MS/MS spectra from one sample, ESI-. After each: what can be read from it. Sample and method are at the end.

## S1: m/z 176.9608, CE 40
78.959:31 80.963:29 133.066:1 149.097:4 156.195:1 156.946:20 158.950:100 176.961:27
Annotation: Reads as inorganic or metal-containing ion. (p = 0.80). Elutes at 15.8 min.

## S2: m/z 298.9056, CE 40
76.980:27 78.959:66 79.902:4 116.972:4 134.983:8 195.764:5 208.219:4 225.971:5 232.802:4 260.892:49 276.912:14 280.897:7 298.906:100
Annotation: Reads as inorganic or metal-containing ion. (p = 0.80). Elutes at 15.8 min.

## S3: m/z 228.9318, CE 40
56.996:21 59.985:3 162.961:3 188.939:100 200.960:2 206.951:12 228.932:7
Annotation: Reads as inorganic or metal-containing ion. (p = 0.80). Elutes at 15.8 min.

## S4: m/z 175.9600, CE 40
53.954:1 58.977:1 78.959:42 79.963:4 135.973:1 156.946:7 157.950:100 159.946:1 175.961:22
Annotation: Composition CH5O6P2-; not identified further. What was isolated is the M+1 isotope of that ion. Elutes at 15.8 min.

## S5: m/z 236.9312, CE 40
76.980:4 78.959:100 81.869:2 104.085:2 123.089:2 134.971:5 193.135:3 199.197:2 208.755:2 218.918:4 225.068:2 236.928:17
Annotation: Reads as inorganic or metal-containing ion. (p = 0.80) The spectrum may be mixed. Elutes at 15.8 min.

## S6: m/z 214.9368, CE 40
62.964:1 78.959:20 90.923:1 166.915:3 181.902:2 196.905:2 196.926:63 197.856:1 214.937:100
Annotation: Reads as inorganic or metal-containing ion. (p = 0.80). Elutes at 15.8 min.

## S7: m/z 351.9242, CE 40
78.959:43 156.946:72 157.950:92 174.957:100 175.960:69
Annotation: Reads as inorganic or metal-containing ion. (p = 0.80). Elutes at 15.8 min.

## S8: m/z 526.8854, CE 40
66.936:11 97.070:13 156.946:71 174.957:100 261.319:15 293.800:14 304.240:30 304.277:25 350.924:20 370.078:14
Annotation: Reads as inorganic or metal-containing ion. This scan alone may not settle the call. (p = 0.78). Elutes at 15.7 min.

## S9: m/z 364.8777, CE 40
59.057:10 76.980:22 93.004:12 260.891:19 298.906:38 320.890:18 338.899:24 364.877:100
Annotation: Reads as inorganic or metal-containing ion. (p = 0.80). Elutes at 15.8 min.

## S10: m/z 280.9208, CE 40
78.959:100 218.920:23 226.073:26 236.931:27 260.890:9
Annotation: Reads as inorganic or metal-containing ion. (p = 0.65). Elutes at 15.8 min.

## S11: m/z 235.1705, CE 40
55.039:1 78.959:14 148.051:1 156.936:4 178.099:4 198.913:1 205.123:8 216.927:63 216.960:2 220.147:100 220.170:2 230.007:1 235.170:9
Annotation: Tentatively 2,6-di-tert-butyl-4-methoxyphenol, COc1cc(C(C)(C)C)c(O)c(C(C)(C)C)c1 (C15H24O2, [M-H]-). (p = 0.55) The spectrum may be mixed. Elutes at 15.8 min.
Chance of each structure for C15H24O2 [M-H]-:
2,6-di-tert-butyl-4-methoxyphenol, COc1cc(C(C)(C)C)c(O)c(C(C)(C)C)c1 (0.55)
2,5-Di-tert-butyl-4-methoxyphenol, COc1cc(C(C)(C)C)c(O)cc1C(C)(C)C (0.17)
something else (0.28)
Peaks:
205.123 C13H17O2- (C2H6 lost)
220.147 C14H20O2-•
235.170 C15H23O2- (precursor)

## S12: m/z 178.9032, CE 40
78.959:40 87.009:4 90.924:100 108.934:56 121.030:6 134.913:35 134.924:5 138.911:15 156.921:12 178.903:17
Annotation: Reads as inorganic or metal-containing ion. (p = 0.80). Elutes at 15.8 min.

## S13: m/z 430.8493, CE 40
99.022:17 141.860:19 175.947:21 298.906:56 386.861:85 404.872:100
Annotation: Reads as inorganic or metal-containing ion. (p = 0.80). Elutes at 15.8 min.

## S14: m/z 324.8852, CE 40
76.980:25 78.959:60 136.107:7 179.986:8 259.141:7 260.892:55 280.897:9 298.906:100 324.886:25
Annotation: Reads as inorganic or metal-containing ion. (p = 0.80). Elutes at 15.8 min.

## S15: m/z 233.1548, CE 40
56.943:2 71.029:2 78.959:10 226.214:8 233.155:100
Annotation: Tentative composition C15H21O2-. Elutes at 15.8 min.

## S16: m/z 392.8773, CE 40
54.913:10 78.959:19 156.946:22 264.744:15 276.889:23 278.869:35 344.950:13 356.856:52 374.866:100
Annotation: Reads as inorganic or metal-containing ion. (p = 0.80). Elutes at 15.8 min.

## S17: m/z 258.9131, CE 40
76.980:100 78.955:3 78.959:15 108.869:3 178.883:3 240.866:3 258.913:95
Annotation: Reads as inorganic or metal-containing ion. (p = 0.80). Elutes at 15.8 min.

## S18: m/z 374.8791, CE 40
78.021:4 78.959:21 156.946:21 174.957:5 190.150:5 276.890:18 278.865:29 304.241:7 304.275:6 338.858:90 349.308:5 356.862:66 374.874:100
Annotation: Reads as inorganic or metal-containing ion. (p = 0.80). Elutes at 15.8 min.

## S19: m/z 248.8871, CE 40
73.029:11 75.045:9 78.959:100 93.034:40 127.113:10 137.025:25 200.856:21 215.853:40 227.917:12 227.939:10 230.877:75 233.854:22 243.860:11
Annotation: Reads as inorganic or metal-containing ion. (p = 0.80). Elutes at 15.8 min.

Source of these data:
MS platform: Thermo Q Exactive HF-X Orbitrap
Run details: run type: pooled QC; method: negative ion data-dependent MS/MS; material: Blood (serum); chromatography: HILIC; SeQuant ZIC- pHILIC (150 x 2.1mm,5um)
Project: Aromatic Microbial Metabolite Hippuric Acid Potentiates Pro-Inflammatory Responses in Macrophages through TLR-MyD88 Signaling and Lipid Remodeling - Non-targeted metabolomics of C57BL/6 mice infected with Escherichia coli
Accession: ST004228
